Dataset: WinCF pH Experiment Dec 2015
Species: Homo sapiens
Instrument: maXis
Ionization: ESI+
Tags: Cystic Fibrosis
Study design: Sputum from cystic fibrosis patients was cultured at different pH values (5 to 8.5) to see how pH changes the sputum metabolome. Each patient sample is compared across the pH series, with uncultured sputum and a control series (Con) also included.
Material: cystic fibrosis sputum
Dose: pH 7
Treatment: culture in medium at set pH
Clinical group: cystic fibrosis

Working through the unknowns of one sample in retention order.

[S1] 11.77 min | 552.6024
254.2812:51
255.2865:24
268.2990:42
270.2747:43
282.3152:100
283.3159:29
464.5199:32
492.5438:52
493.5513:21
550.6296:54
Ion formula probably C37H78NO+. This scan alone may not settle the call. Some main peaks are unassigned, so the spectrum may be mixed.

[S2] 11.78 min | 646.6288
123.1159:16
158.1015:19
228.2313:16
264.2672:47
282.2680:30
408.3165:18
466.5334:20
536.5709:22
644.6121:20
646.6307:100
Small ions: 123.1159 C9H15+. No confident formula. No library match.

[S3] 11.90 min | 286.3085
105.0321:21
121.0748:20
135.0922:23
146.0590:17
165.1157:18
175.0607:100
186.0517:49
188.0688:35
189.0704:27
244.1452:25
Ion formula probably C18H40NO+. Some main peaks are unassigned, so the spectrum may be mixed.

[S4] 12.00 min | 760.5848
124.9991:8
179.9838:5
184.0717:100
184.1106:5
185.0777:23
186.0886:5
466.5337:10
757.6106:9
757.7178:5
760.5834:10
Probably PC 34:1, C42H82NO8P, as [M+H]+. Confidence 0.89.
Peaks:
124.9991 = C2H6O4P+
184.0717 = C5H15NO4P+
184.1106 = C13H14N+
186.0886 = C5H17NO4P+
466.5337 = C32H68N+
760.5834 = C42H83NO8P+ (precursor)

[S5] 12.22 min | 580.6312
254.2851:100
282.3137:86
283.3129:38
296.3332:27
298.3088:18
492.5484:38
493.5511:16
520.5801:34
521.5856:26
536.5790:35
Ion formula probably C39H82NO+. This scan alone may not settle the call. Confidence 0.78.
Peaks:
254.2851 = C17H36N+
282.3137 = C19H40N+
298.3088 = C19H40NO+
492.5484 = C34H70N+ (C5H12O lost)
520.5801 = C36H74N+ (C3H8O lost)

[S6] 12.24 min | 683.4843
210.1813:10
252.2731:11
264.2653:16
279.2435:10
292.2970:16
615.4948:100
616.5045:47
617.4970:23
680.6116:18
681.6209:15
No confident formula. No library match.

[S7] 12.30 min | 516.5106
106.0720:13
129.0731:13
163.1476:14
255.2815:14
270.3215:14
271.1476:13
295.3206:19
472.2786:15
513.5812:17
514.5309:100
Small ions: 163.1476 C12H19+. No confident formula. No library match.

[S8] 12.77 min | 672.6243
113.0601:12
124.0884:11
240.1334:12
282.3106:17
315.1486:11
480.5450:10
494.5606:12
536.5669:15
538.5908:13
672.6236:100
Ion formula probably C42H83NNaO3+. This ion alone may not settle the call.

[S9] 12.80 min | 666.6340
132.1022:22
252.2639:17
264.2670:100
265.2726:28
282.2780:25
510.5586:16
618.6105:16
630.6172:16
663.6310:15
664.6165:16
Probably Cer 42:1;O3, C42H83NO4, as [M+H]+.

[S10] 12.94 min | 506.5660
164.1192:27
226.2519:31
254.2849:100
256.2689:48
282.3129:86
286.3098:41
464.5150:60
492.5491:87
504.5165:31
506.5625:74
Tentative formulas, best first: C35H72N+ 0.22. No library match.

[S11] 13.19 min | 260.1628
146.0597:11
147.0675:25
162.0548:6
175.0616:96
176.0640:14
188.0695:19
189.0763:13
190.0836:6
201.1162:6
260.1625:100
[M+H]+ of C16H21NO2; probably 2-heptyl-3-hydroxy-4(1H)-Quinolone, CCCCCCCc1nc2ccccc2c(O)c1O or a near isomer. Likely class: Quinolines and derivatives. Confidence 0.75.
Peaks:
146.0597 = C9H8NO+
147.0675 = C9H9NO+•
162.0548 = C9H8NO2+ (C7H14 lost)
175.0616 = C10H9NO2+•
188.0695 = C11H10NO2+ (C5H12 lost)
260.1625 = C16H22NO2+ (precursor)
Chance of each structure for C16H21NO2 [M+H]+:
0.43 2-heptyl-3-hydroxy-4(1H)-Quinolone, CCCCCCCc1nc2ccccc2c(O)c1O
0.57 something else

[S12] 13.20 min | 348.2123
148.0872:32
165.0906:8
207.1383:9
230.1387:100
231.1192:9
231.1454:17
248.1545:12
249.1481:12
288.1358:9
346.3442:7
Tentative formulas, best first: C20H30NO4+ 0.32. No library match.
